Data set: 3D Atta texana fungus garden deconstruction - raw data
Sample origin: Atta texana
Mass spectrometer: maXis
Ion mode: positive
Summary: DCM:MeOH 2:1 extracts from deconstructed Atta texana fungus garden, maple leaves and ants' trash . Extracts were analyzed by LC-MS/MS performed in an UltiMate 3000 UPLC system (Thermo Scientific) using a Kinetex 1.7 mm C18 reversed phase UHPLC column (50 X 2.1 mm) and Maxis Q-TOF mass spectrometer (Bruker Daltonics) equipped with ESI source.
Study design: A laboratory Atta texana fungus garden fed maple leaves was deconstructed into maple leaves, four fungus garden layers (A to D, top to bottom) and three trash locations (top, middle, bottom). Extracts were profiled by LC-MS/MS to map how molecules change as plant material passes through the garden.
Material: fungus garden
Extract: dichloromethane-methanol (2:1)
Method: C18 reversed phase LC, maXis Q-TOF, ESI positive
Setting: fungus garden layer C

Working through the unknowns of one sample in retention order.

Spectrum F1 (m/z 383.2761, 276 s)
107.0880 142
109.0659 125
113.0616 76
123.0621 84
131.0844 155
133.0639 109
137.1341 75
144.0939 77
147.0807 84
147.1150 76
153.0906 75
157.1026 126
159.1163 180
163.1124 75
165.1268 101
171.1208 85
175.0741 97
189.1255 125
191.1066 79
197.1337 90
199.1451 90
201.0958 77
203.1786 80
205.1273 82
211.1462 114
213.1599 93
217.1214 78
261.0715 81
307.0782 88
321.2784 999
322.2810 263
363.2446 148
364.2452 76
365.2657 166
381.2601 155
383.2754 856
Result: Precursor loses H2O to 365.2657. Low-mass fragments fit 163.1124 C11H15O+, 159.1163 C12H15+.

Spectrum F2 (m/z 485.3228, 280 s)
105.0679 639
107.0842 476
109.1014 768 C8H13+
121.1007 895 C9H13+
123.1157 499
125.0962 384 C8H13O+
133.1010 999 C10H13+
135.0793 446
135.1176 653 C10H15+
141.0685 430
145.0972 379
147.1172 891 C11H15+
159.1182 493
161.0937 440
171.1176 631 C13H15+
173.1329 442 C13H17+
175.1507 400
187.1481 591 C14H19+
189.1256 504
189.1610 386
199.1104 391
199.1489 656 C15H19+
201.1262 368 C14H17O+
201.1644 562 C15H21+
213.1627 536 C16H21+
221.1519 561
225.1278 493 C16H17O+
235.1693 527 C15H23O2+
245.1529 386 C16H21O2+
247.1644 382
251.1074 403 C17H15O2+
278.1506 476 C16H22O4+•
285.1862 407
467.3070 517
469.3308 499
483.2686 394
Result: Best ion formula, uncertain: C30H45O5+. A better scan would help confirm this.

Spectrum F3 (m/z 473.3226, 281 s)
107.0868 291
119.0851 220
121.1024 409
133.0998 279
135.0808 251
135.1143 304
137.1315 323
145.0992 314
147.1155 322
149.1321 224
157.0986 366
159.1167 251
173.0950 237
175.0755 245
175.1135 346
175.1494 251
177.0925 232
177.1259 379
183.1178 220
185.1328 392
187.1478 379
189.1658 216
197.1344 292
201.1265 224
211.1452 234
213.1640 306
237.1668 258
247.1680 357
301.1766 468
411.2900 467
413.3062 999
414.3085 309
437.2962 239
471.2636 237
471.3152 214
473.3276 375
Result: Best ion formula, uncertain: C29H45O5+. A better scan would help confirm this.

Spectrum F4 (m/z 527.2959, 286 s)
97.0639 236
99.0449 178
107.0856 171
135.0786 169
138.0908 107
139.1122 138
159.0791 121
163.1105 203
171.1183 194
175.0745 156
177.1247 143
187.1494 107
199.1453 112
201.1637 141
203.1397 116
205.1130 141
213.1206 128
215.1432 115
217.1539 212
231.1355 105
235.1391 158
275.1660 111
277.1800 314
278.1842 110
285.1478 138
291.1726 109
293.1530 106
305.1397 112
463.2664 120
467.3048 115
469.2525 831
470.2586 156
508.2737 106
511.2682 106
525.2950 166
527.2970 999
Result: Best ion formula, uncertain: C29H44NaO7+. A better scan would help confirm this.

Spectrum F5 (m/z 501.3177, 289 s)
119.0867 237
133.1029 323
135.0798 194 C9H11O+
135.1162 236 C10H15+
143.0840 226
145.0990 323
147.1171 307 C11H15+
149.1323 184 C11H17+
157.1012 198 C12H13+
159.1174 243 C12H15+
161.1328 349 C12H17+
163.1488 204 C12H19+
173.1326 411 C13H17+
175.1475 378 C13H19+
187.1450 190
189.1268 297 C13H17O+
189.1639 391 C14H21+
191.1455 182
199.1501 292
201.1265 328 C14H17O+
207.1398 247
213.1625 198 C16H21+
215.1422 207 C15H19O+
219.1376 274 C14H19O2+
231.1384 225 C15H19O2+
235.1654 186
267.1713 253 C17H24NaO+
407.2897 184 C26H40NaO2+ (C2H6O4 lost)
437.3021 244 C27H42NaO3+ (CH2O2 + H2O lost)
443.2744 609 C25H40NaO5+ (C3H6O lost)
444.2809 216
453.2981 376 C27H42NaO4+ (CH4O2 lost)
465.3004 205
499.2705 242
499.3091 190
501.3160 999
Result: Best ion formula, uncertain: C28H46NaO6+.

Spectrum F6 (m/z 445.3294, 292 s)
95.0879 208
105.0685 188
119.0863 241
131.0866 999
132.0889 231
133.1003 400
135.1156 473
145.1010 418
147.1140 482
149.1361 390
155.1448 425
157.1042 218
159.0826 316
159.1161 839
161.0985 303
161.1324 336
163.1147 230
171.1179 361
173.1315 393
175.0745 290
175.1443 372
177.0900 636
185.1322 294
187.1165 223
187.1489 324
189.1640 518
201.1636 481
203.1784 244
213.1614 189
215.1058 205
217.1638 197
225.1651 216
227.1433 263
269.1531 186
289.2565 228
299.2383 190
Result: Best ion formula, uncertain: C28H45O4+.

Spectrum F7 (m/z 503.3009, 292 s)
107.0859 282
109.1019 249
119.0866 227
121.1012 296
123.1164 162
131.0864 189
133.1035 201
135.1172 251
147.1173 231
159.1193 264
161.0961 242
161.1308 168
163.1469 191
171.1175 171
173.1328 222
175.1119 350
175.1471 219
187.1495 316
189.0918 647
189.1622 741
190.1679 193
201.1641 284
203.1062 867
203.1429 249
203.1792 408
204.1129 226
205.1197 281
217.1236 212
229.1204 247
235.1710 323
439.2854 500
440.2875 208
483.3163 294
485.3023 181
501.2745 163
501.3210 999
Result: Best ion formula, uncertain: C29H43O7+. A better scan would help confirm this.

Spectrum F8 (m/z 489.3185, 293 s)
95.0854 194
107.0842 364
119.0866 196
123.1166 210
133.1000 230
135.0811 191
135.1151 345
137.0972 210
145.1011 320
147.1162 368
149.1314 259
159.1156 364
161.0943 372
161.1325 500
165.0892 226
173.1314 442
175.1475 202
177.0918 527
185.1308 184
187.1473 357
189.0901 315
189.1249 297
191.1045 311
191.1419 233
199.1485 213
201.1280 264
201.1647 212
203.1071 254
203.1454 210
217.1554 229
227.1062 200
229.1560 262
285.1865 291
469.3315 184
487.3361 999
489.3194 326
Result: Best ion formula, uncertain: C29H45O6+. A better scan would help confirm this.

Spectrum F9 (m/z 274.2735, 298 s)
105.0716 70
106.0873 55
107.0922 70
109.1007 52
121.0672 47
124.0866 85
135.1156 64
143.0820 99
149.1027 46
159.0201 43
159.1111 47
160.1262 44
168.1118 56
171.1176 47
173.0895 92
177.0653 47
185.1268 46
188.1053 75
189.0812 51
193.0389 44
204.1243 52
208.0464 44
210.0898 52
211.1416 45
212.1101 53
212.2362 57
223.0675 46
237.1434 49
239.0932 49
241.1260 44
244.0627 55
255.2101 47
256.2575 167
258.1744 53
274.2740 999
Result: Best ion formula, uncertain: C16H36NO2+.

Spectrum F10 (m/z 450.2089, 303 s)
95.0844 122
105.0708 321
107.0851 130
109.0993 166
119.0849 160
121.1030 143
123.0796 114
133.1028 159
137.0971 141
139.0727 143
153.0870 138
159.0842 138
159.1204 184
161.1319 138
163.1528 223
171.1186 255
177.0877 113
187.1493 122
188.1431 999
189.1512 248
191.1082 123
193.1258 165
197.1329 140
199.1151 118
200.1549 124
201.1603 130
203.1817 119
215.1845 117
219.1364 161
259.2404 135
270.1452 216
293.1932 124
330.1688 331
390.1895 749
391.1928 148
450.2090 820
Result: Precursor loses C2H4O2 to 390.1895, C6H12O6 to 270.1452. Low-mass fragments fit 161.1319 C12H17+, 119.0849 C9H11+, 107.0851 C8H11+.

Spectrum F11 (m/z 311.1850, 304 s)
111.0432 59 C6H7O2+
135.0463 53
153.0551 165 C8H9O3+ (C9H18O2 lost)
191.1072 102 C12H15O2+ (C5H12O3 lost)
192.1110 40
209.1167 999 C12H17O3+ (C5H10O2 lost)
210.1243 77
237.1166 100
Result: Best ion formula, uncertain: C17H27O5+. A better scan would help confirm this.

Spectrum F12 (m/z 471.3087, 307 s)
121.0998 207
131.0852 153 C10H11+
133.1002 210 C10H13+
135.1156 200
147.1171 186 C11H15+
159.1159 265 C12H15+
161.1305 137
173.1329 175 C13H17+
187.1492 164
189.1643 207 C14H21+
195.1144 244
196.1212 138
197.1309 153
199.1480 187 C15H19+
207.1147 145
209.1319 999 C16H17+
215.1407 160
223.1490 283 C17H19+
227.1446 138
240.1145 314 C16H16O2+•
251.1430 348 C18H19O+
253.1197 135
267.1366 374 C18H19O2+
268.1470 163
269.1526 247 C18H21O2+
281.1158 230
295.1334 569
309.1843 135 C21H25O2+ (C8H18O3 lost)
313.1424 190 C19H21O4+ (C10H22O lost)
323.1626 159
331.1521 660 C19H23O5+ (C10H20 lost)
332.1577 166
391.2970 272
393.2751 161
435.2856 237
471.3113 165 precursor
Result: Best ion formula, uncertain: C29H43O5+.

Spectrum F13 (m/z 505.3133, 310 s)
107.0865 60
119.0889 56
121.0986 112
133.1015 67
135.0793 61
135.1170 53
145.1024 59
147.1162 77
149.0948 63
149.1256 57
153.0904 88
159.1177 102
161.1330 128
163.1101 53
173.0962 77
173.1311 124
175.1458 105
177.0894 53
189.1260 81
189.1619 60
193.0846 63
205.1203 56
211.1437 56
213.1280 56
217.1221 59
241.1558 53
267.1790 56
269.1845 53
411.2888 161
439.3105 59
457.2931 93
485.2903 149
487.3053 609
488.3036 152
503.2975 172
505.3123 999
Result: Best ion formula, uncertain: C27H46NaO7+.

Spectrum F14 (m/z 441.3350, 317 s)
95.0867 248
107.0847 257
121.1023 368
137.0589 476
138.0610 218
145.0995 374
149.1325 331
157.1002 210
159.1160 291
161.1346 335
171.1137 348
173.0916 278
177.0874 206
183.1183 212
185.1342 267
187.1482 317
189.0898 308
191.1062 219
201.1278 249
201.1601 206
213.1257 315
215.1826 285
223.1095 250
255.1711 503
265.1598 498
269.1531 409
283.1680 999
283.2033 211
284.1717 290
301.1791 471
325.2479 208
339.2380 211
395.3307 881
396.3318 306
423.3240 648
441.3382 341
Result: Ion formula C29H45O3+; adduct and structure open.

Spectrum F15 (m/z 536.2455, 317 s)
109.0631 120 C5H10NaO+
121.1041 168
131.0855 440 C10H11+
132.0935 120 C10H12+•
138.0938 133
144.0800 216 C10H10N+
146.1054 176
159.0830 119
177.0858 143
179.1043 156 C9H16NaO2+
181.0850 153 C10H13O3+
185.1248 181
191.1068 184 C12H15O2+
191.1375 202
199.1133 151
204.1474 118
214.1598 728 C15H20N+
215.1065 124 C14H15O2+
217.1221 236 C14H17O2+
225.1273 121 C16H17O+
242.1547 134 C16H20NO+
259.1313 146 C14H20NaO3+
271.1690 126 C18H23O2+
273.1473 151
287.1176 143
296.1598 193
311.1979 130 C19H28NaO2+
356.1798 278
397.2389 117
416.2021 600
476.2237 999 C23H35NNaO8+ (C2H4O2 lost)
477.2256 309
533.3137 205
534.3067 163
534.3646 195
536.2479 704 precursor
Result: Best ion formula, uncertain: C25H39NNaO10+.
